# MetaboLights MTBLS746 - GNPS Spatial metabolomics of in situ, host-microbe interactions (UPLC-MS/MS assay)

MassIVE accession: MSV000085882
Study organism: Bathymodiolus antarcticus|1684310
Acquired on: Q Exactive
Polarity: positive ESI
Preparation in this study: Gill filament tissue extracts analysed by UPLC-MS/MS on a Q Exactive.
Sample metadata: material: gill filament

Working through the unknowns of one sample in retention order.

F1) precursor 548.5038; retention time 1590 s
VERY STRONG [50-100%]:
107.0495 [C7H7O+] / 149.0597 [C9H9O2+]
STRONG [15-50%]:
167.0702 [C9H11O3+]
MEDIUM [4-15%]:
57.0707 [C4H9+] / 71.0862 [C5H11+] / 85.1017 [C6H13+] / 163.1117 [C11H15O+] / 205.1222 [C13H17O2+]
WEAK [0-4%]:
80.9484 / 121.0650 / 219.1743
Best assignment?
Likely Irganox 1076, CCCCCCCCCCCCCCCCCCOC(=O)CCc1cc(C(C)(C)C)c(O)c(C(C)(C)C)c1 or a close isomer (C35H62O3, [M+NH4]+). Likely class: Fatty Acyls.
Candidates for C35H62O3 [M+NH4]+, with the chance of each: 0.83 Irganox 1076, CCCCCCCCCCCCCCCCCCOC(=O)CCc1cc(C(C)(C)C)c(O)c(C(C)(C)C)c1; 0.17 none of these

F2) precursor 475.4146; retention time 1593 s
VERY STRONG [50-100%]:
107.0494 [C7H7O+]
STRONG [15-50%]:
149.0597 [C9H9O2+] / 163.1117 [C11H15O+]
MEDIUM [4-15%]:
57.0707 [C4H9+] / 71.0862 [C5H11+] / 85.1017 [C6H13+]
WEAK [0-4%]:
121.0650 / 167.0702 / 205.1222
What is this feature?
Likely octadecyl 3-(3-tert-butyl-4-hydroxyphenyl)propanoate, CCCCCCCCCCCCCCCCCCOC(=O)CCc1ccc(O)c(C(C)(C)C)c1 or a close isomer (C31H54O3, [M+H]+). Likely class: Fatty Acyls.
Candidates for C31H54O3 [M+H]+, with the chance of each: 0.71 octadecyl 3-(3-tert-butyl-4-hydroxyphenyl)propanoate, CCCCCCCCCCCCCCCCCCOC(=O)CCc1ccc(O)c(C(C)(C)C)c1; 0.04 tetradecyl 3-(3,5-ditert-butyl-4-hydroxyphenyl)propanoate, CCCCCCCCCCCCCCOC(=O)CCc1cc(C(C)(C)C)c(O)c(C(C)(C)C)c1; 0.25 none of these

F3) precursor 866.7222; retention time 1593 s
VERY STRONG [50-100%]:
81.0704 [C6H9+] / 93.0704 [C7H9+] / 95.0860 [C7H11+] / 107.0859 [C8H11+] / 121.1014 [C9H13+] / 177.1637 [C13H21+] / 311.2577
STRONG [15-50%]:
67.0549 [C5H7+] / 69.0705 [C5H9+] / 79.0548 [C6H7+] / 83.0861 [C6H11+] / 91.0547 [C7H7+] / 97.1016 [C7H13+] / 109.1015 [C8H13+] / 131.0856 [C10H11+] / 135.1169 [C10H15+] / 145.1012 [C11H13+] / 159.1168 [C12H15+] / 173.1324 [C13H17+] / 237.2212 [C16H29O+] / 243.2106 [C18H27+] / 571.4718
Best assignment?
Ion formula C55H96NO6+; adduct and structure open. Likely class: Glycerolipids.

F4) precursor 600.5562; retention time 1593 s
VERY STRONG [50-100%]:
67.0550 [C5H7+] / 71.0862 [C5H11+] / 81.0705 [C6H9+] / 95.0860 [C7H11+] / 101.0601 [C5H9O2+]
STRONG [15-50%]:
55.0551 [C4H7+] / 57.0707 [C4H9+] / 69.0706 [C5H9+] / 83.0496 [C5H7O+] / 83.0861 [C6H11+] / 85.0653 [C5H9O+] / 85.1016 [C6H13+] / 89.0602 / 97.1016 [C7H13+] / 109.1014 [C8H13+] / 111.0443 [C6H7O2+] / 113.0600 [C6H9O2+] / 129.0547 [C6H9O3+] / 223.0635 / 224.0642
MEDIUM [4-15%]:
123.1171 [C9H15+] / 125.0963 [C8H13O+]
Annotation?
Tentative composition C36H74NO5+.

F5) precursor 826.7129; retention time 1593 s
VERY STRONG [50-100%]:
71.0862 [C5H11+] / 185.0808 [C9H13O4+] / 663.6277
STRONG [15-50%]:
81.0705 [C6H9+] / 83.0861 [C6H11+] / 85.1017 [C6H13+] / 95.0859 [C7H11+] / 97.1016 [C7H13+] / 101.0601 [C5H9O2+] / 109.1015 [C8H13+] / 111.0443 [C6H7O2+] / 123.1169 [C9H15+] / 129.0547 [C6H9O3+] / 313.2731 / 425.3987 / 441.3210 [C25H45O6+] / 553.4460
MEDIUM [4-15%]:
69.0706 [C5H9+] / 111.1171 [C8H15+] / 147.0650 [C6H11O4+] / 184.0732 [C9H12O4+•] / 239.2366
What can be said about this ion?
Tentative composition C49H96NO8+. Likely class: Glycerolipids.

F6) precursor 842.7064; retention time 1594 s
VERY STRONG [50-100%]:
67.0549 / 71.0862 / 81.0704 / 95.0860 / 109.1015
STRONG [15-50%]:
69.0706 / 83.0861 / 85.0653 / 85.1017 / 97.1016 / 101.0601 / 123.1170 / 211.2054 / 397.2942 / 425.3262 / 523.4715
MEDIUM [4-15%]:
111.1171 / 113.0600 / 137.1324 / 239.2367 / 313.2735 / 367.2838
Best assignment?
Low-mass fragments fit 137.1324 C10H17+, 123.1170 C9H15+, 113.0600 C6H9O2+, 111.1171 C8H15+, 109.1015 C8H13+, 101.0601 C5H9O2+, 97.1016 C7H13+, 95.0860 C7H11+, 85.1017 C6H13+, 85.0653 C5H9O+, 83.0861 C6H11+, 81.0704 C6H9+, 71.0862 C5H11+, 69.0706 C5H9+, 67.0549 C5H7+.

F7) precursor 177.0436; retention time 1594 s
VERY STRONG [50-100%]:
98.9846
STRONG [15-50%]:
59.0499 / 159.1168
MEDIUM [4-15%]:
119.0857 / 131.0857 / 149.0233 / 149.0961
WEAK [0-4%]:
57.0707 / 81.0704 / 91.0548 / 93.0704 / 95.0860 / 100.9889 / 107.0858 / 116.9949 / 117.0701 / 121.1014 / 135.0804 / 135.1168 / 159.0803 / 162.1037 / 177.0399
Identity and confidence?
Low-mass fragments fit 149.0233 C8H5O3+.

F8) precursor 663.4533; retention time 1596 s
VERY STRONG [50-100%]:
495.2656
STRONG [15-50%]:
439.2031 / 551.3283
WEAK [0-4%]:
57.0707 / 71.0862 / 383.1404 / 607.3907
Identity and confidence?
[M+H]+ of C42H63O4P, probably Tris(2,4-di-tert-butylphenyl)phosphate, CC(C)(C)c1ccc(OP(=O)(Oc2ccc(C(C)(C)C)cc2C(C)(C)C)Oc2ccc(C(C)(C)C)cc2C(C)(C)C)c(C(C)(C)C)c1.
